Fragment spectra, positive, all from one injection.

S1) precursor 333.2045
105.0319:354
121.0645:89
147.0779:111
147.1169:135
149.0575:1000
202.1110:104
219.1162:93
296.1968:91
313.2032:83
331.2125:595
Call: Small ions: 147.1169 C11H15+, 121.0645 C8H9O+. No formula scored well. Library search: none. Elutes at 287 s.

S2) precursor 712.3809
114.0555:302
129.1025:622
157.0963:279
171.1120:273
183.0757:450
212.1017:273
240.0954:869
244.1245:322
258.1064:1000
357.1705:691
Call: Small ions: 129.1025 C6H13N2O+, 114.0555 C5H8NO2+. No formula scored well. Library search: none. Elutes at 245 s.

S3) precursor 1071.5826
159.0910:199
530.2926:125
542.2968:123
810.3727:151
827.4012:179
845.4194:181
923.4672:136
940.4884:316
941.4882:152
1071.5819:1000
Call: Best ion formula, uncertain: C50H79N12O14+. Elutes at 253 s.

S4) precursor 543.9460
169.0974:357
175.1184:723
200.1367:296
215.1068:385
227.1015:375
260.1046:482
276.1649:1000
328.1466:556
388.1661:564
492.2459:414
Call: No formula scored well. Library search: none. Elutes at 193 s.

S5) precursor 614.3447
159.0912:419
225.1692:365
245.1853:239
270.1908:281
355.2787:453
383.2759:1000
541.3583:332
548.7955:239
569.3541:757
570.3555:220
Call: Small ions: 159.0912 C10H11N2+. Often a marker: 159.0912 (tryptophan immonium); isomers are possible. No formula scored well. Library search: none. Elutes at 236 s.

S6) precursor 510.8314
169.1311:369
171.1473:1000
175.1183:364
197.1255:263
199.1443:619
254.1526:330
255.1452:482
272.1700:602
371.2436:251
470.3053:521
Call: No formula scored well. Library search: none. Elutes at 203 s.

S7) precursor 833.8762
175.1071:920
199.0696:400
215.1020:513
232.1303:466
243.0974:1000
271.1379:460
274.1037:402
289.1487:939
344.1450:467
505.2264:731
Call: No formula scored well. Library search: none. Elutes at 196 s.

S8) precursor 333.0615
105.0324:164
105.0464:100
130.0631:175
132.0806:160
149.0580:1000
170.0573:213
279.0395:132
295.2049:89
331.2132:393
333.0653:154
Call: [M+Na]+ of C12H14N4O4S; best candidate, uncertain: Sulfadimethoxine, COc1cc(NS(=O)(=O)c2ccc(N)cc2)nc(OC)n1. Another ion of the same compound would help confirm this. Elutes at 230 s.

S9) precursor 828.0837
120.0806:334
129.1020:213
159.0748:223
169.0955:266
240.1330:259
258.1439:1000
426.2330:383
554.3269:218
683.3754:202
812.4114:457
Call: Small ions: 129.1020 C6H13N2O+, 120.0806 C8H10N+. Often a marker: 120.0806 (phenylalanine immonium); isomers are possible. No formula scored well. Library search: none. Elutes at 288 s.

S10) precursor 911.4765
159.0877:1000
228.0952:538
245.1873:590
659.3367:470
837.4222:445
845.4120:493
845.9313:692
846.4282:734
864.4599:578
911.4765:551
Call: No formula scored well. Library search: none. Elutes at 258 s.

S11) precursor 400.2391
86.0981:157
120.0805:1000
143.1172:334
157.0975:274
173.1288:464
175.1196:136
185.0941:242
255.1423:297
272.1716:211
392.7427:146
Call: Small ions: 120.0805 C8H10N+. Often a marker: 120.0805 (phenylalanine immonium); isomers are possible. No formula scored well. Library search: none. Elutes at 203 s.

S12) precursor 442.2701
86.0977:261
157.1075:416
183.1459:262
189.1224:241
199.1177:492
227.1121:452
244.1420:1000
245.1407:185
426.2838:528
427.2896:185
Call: Small ions: 157.1075 C6H13N4O+. No formula scored well. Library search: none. Elutes at 217 s.

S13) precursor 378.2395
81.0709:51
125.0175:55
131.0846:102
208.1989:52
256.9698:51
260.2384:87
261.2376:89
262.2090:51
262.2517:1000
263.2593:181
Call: Best ion formula, uncertain: C18H37NO5P+. Elutes at 329 s.

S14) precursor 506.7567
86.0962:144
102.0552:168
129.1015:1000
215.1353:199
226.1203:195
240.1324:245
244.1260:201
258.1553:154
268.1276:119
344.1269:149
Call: Small ions: 102.0552 C4H8NO2+, 86.0962 C5H12N+. No formula scored well. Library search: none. Elutes at 210 s.

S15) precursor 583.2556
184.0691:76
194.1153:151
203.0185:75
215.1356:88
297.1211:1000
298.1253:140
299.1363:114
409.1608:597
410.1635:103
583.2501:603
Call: Main product ions: 299.1363 C17H19N2O3+, 297.1211 C17H17N2O3+. Best ion formula, uncertain: C33H35N4O6+. Elutes at 315 s.

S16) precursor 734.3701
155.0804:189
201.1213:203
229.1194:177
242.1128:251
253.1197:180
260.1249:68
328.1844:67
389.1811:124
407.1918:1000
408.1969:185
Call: Best ion formula, uncertain: C34H52N7O11+. Elutes at 215 s.

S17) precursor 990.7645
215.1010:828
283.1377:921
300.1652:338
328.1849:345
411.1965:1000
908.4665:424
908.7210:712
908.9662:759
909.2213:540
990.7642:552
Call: No formula scored well. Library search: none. Elutes at 249 s.

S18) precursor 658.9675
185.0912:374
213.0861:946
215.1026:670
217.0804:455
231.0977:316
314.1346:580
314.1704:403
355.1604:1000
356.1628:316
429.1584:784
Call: No formula scored well. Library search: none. Elutes at 200 s.

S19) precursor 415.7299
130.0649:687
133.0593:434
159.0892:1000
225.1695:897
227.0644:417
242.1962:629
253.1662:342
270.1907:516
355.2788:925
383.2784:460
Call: Small ions: 130.0649 C9H8N+. Often a marker: 130.0649 (indole methylene); isomers are possible. No formula scored well. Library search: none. Elutes at 202 s.

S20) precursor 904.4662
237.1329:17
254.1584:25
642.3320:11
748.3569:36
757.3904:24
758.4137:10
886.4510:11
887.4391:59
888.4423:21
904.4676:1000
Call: Precursor loses NH3 to 887.4391, H2O to 886.4510. Fragments: 887.4391 C44H59N10O10+, 886.4510 C44H60N11O9+, 254.1584 C10H24NO6+. Tentatively [des-Arg(9)]-bradykinin, N=C(N)NCCCC(N)C(=O)N1CCCC1C(=O)N1CCCC1C(=O)NCC(=O)NC(Cc1ccccc1)C(=O)NC(CO)C(=O)N1CCCC1C(=O)NC(Cc1ccccc1)C(=O)O or a related isomer (C44H61N11O10, [M+H]+). Elutes at 209 s.
Structure candidates for C44H61N11O10 [M+H]+, most likely first: [des-Arg(9)]-bradykinin, N=C(N)NCCCC(N)C(=O)N1CCCC1C(=O)N1CCCC1C(=O)NCC(=O)NC(Cc1ccccc1)C(=O)NC(CO)C(=O)N1CCCC1C(=O)NC(Cc1ccccc1)C(=O)O, p=38%; not listed, p=62%

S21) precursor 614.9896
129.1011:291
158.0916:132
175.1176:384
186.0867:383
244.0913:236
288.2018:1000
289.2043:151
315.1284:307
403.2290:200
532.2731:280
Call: Small ions: 158.0916 C6H12N3O2+. No formula scored well. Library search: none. Elutes at 215 s.

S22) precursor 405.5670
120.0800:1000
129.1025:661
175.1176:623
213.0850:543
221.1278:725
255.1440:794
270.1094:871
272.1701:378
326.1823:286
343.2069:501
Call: Small ions: 129.1025 C6H13N2O+, 120.0800 C8H10N+. Often a marker: 120.0800 (phenylalanine immonium); isomers are possible. No formula scored well. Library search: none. Elutes at 200 s.

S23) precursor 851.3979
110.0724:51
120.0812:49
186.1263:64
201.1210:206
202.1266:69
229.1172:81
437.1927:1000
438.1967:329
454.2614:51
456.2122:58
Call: Best ion formula, uncertain: C48H60NaO12+. Another ion of the same compound would help confirm this. Elutes at 346 s.

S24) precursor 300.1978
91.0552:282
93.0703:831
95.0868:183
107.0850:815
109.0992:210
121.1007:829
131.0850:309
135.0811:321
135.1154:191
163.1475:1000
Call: Peaks explained: 163.1475 C12H19+, 135.1154 C10H15+, 131.0850 C10H11+, 121.1007 C9H13+, 107.0850 C8H11+, 93.0703 C7H9+. Best ion formula, uncertain: C16H30NO2S+. Elutes at 304 s.

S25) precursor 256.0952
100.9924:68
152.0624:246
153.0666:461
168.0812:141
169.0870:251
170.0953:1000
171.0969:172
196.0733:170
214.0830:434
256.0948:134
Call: Precursor loses C2H4O2 to 196.0733, C3H2O3 to 170.0953. Best ion formula, uncertain: C15H14NO3+. A better scan would help confirm this. Elutes at 246 s.
Structure candidates for C15H13NO3 [M+H]+, most likely first: O=Cc1ccc2n1C(Cc1ccccc1)C(=O)OC2, p=7%; 4-(3-acetamidophenyl)benzoic acid, CC(=O)Nc1cccc(-c2ccc(C(=O)O)cc2)c1, p=7%; CC1=Cc2c(C(=O)O)cc(-c3ccco3)nc2CC1, p=3%; 4-(4-acetamidophenyl)benzoic acid, CC(=O)Nc1ccc(-c2ccc(C(=O)O)cc2)cc1, p=3%; not listed, p=80%

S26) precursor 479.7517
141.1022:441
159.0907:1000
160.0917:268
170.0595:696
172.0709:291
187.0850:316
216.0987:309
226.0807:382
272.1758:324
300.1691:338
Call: Small ions: 159.0907 C10H11N2+, 141.1022 C7H13N2O+. Often a marker: 159.0907 (tryptophan immonium); isomers are possible. No formula scored well. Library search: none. Elutes at 231 s.

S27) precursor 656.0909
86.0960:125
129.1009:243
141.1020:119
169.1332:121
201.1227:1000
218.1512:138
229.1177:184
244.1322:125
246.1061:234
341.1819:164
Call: Small ions: 169.1332 C9H17N2O+, 141.1020 C7H13N2O+, 86.0960 C5H12N+. No formula scored well. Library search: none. Elutes at 254 s.

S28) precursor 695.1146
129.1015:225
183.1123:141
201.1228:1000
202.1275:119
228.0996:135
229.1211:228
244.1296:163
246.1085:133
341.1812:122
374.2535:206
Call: No formula scored well. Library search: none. Elutes at 254 s.

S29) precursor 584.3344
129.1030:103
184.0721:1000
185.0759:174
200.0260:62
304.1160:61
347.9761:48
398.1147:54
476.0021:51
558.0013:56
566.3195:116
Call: A weak lead: PC 22:5, C30H50NO8P, [M+H]+. Elutes at 321 s.

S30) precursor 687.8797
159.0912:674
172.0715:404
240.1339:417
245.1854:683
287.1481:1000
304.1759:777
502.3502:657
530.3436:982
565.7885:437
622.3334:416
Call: Small ions: 159.0912 C10H11N2+. Often a marker: 159.0912 (tryptophan immonium); isomers are possible. No formula scored well. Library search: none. Elutes at 257 s.

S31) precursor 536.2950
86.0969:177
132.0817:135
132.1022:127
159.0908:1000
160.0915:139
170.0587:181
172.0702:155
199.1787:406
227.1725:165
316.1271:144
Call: Small ions: 172.0702 C6H10N3O3+, 159.0908 C10H11N2+, 132.1022 C6H14NO2+, 86.0969 C5H12N+. Often a marker: 159.0908 (tryptophan immonium), 86.0969 (leucine or isoleucine immonium); isomers are possible. No formula scored well. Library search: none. Elutes at 253 s.

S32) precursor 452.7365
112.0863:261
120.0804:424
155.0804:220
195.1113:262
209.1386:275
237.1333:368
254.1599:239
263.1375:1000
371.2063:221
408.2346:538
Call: Small ions: 120.0804 C8H10N+, 112.0863 C5H10N3+. Often a marker: 120.0804 (phenylalanine immonium); isomers are possible. No formula scored well. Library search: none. Elutes at 209 s.

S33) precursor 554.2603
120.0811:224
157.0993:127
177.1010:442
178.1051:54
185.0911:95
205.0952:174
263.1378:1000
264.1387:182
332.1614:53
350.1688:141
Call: Main product ions: 263.1378 C14H19N2O3+, 177.1010 C10H13N2O+, 120.0811 C8H10N+. Likely NCC(=O)NC(Cc1ccccc1)C(=O)NC(CO)C(=O)N1CCCC1C(=O)NC(Cc1ccccc1)C(=O)O or a close isomer (C28H35N5O7, [M+H]+). Elutes at 214 s.
Structure candidates for C28H35N5O7 [M+H]+, most likely first: NCC(=O)NC(Cc1ccccc1)C(=O)NC(CO)C(=O)N1CCCC1C(=O)NC(Cc1ccccc1)C(=O)O, p=73%; not listed, p=27%

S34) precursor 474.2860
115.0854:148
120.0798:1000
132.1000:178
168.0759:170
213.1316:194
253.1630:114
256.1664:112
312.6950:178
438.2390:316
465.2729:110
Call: Small ions: 120.0798 C8H10N+, 115.0854 C5H11N2O+. Often a marker: 120.0798 (phenylalanine immonium); isomers are possible. No formula scored well. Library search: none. Elutes at 235 s.

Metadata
Source: Mus musculus
Mass spectrometer: impact
Extract: methanol-water (1:1)
Health: colorectal cancer
Method: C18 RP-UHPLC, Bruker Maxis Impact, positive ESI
Material: caecum tissue
Project: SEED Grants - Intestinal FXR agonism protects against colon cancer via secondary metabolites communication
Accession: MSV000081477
